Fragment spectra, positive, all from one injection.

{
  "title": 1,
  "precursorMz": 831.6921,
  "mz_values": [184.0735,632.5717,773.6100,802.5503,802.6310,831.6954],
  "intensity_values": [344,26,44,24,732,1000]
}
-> Tentative composition C47H96N2O7P+. This scan alone may not settle the call. It comes off at 7.4 min.

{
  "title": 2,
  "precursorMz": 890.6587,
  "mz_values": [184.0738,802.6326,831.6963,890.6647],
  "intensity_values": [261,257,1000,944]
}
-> Tentative composition C52H93NO8P+. It comes off at 7.4 min.

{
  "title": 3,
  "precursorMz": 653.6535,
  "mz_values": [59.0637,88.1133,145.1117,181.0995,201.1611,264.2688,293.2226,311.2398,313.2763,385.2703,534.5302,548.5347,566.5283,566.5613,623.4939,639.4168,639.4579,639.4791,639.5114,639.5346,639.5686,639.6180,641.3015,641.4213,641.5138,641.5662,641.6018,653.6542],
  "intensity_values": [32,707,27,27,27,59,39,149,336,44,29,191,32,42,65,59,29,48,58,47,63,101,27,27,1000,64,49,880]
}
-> Reads as inorganic or metal-containing ion. This scan alone may not settle the call. (p = 0.77). It comes off at 7.4 min.

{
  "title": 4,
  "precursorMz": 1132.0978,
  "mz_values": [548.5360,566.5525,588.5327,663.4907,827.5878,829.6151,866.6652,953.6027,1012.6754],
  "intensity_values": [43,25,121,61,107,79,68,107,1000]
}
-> Tentative composition C72H143N2O6+. This ion alone may not settle the call. Some main peaks are unassigned, so the spectrum may be mixed. It comes off at 7.4 min.

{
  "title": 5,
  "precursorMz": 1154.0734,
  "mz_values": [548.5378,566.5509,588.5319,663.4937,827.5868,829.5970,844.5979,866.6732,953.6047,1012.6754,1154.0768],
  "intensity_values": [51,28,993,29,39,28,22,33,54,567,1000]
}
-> Tentative composition C72H142N2NaO6+. This ion alone may not settle the call. Some main peaks are unassigned, so the spectrum may be mixed. It comes off at 7.4 min.

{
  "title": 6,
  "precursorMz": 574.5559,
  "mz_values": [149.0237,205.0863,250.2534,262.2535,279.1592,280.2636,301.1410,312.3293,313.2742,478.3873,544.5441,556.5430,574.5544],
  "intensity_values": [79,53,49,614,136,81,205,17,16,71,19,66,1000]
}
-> A weak lead: Cer 38:2;O2, C38H73NO3, [M+H-H2O]+. (p = 0.67). It comes off at 7.5 min.
Peak assignments: 250.2534 = C17H32N+ | 262.2535 = C18H32N+ | 280.2636 = C18H34NO+ | 556.5430 = C38H70NO+ (loss of H2O) | 574.5544 = precursor

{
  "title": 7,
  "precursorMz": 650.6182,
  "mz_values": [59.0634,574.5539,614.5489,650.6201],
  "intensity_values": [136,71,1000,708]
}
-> Reads as inorganic or metal-containing ion. (p = 0.80). It comes off at 7.5 min.

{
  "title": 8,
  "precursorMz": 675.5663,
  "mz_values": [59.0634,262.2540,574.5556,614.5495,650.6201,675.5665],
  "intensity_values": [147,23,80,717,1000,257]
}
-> Reads as inorganic or metal-containing ion. (p = 0.80). It comes off at 7.5 min.

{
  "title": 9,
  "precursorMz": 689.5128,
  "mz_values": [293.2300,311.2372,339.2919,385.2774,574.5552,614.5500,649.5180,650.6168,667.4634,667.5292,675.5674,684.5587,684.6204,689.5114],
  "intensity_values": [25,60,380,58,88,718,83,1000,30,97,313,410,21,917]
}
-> Composition C43H70NaO5+; not identified further. This ion alone may not settle the call. Some main peaks are unassigned, so the spectrum may be mixed. It comes off at 7.5 min.

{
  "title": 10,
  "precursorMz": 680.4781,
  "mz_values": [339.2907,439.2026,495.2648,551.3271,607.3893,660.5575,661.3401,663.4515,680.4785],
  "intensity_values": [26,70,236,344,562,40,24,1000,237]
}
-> Tentatively Tris(2,4-di-tert-butylphenyl)phosphate, CC(C)(C)c1ccc(OP(=O)(Oc2ccc(C(C)(C)C)cc2C(C)(C)C)Oc2ccc(C(C)(C)C)cc2C(C)(C)C)c(C(C)(C)C)c1 (C42H63O4P, [M+NH4]+). Class: Organic phosphoric acids and derivatives. (p = 0.62). It comes off at 7.6 min.
Possible structures for C42H63O4P [M+NH4]+ (probability): Tris(2,4-di-tert-butylphenyl)phosphate, CC(C)(C)c1ccc(OP(=O)(Oc2ccc(C(C)(C)C)cc2C(C)(C)C)Oc2ccc(C(C)(C)C)cc2C(C)(C)C)c(C(C)(C)C)c1 (0.62) | tris(3,5-ditert-butylphenyl) phosphate, CC(C)(C)c1cc(OP(=O)(Oc2cc(C(C)(C)C)cc(C(C)(C)C)c2)Oc2cc(C(C)(C)C)cc(C(C)(C)C)c2)cc(C(C)(C)C)c1 (0.04) | other (0.34)
Peak assignments: 439.2026 = C26H32O4P+ | 495.2648 = C30H40O4P+ | 551.3271 = C34H48O4P+ | 607.3893 = C38H56O4P+ (loss of C4H11N) | 663.4515 = C42H64O4P+ (loss of NH3) | 680.4785 = precursor

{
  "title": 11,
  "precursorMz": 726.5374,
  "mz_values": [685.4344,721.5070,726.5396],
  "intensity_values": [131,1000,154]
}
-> Tentative composition C41H77NO7P+. This scan alone may not settle the call. Some main peaks are unassigned, so the spectrum may be mixed. It comes off at 7.6 min.

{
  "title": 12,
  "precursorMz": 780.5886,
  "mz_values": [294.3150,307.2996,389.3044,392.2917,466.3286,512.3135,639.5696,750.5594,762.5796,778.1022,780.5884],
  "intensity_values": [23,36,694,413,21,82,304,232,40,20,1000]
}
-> A weak lead: PE O-40:5, C45H82NO7P, [M+H]+. (p = 0.52). It comes off at 7.6 min.
Peak assignments: 307.2996 = C21H39O+ | 389.3044 = C25H41O3+ | 392.2917 = C20H43NO4P+ | 512.3135 = C27H47NO6P+ | 639.5696 = C43H75O3+ | 762.5796 = C45H81NO6P+ (loss of H2O) | 780.5884 = precursor

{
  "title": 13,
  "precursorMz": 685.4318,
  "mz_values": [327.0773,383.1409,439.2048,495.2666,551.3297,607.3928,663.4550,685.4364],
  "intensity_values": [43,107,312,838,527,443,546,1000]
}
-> Tentatively Tris(2,4-di-tert-butylphenyl)phosphate, CC(C)(C)c1ccc(OP(=O)(Oc2ccc(C(C)(C)C)cc2C(C)(C)C)Oc2ccc(C(C)(C)C)cc2C(C)(C)C)c(C(C)(C)C)c1 (C42H63O4P, [M+Na]+). Class: Organic phosphoric acids and derivatives. (p = 0.63). It comes off at 7.6 min.
Possible structures for C42H63O4P [M+Na]+ (probability): Tris(2,4-di-tert-butylphenyl)phosphate, CC(C)(C)c1ccc(OP(=O)(Oc2ccc(C(C)(C)C)cc2C(C)(C)C)Oc2ccc(C(C)(C)C)cc2C(C)(C)C)c(C(C)(C)C)c1 (0.63) | tris(3,5-ditert-butylphenyl) phosphate, CC(C)(C)c1cc(OP(=O)(Oc2cc(C(C)(C)C)cc(C(C)(C)C)c2)Oc2cc(C(C)(C)C)cc(C(C)(C)C)c2)cc(C(C)(C)C)c1 (0.05) | other (0.32)

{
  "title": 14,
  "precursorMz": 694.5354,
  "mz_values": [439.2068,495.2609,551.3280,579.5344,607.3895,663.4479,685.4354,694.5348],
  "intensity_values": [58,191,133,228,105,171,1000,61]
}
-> Tentative composition C37H77NO8P+. This scan alone may not settle the call. Some main peaks are unassigned, so the spectrum may be mixed. It comes off at 7.6 min.

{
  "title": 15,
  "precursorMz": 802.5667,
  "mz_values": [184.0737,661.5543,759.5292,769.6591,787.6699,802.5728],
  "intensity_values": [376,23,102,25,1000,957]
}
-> Composition C45H82NNaO7P+; not identified further. This ion alone may not settle the call. It comes off at 7.6 min.

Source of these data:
Organism: Mus musculus
Time: 1 year old
Method: QTOF positive mode
Sex: male
Material: retinal tissue
Title: Metabolomics Workbench ST000681 - GNPS - Retinal tissue knockout to study efflux of cholesterol (AGCA1/G1 double KO - TY and LysM cre)
Tags: Metabolomics Workbench, ST000681, MS analysis
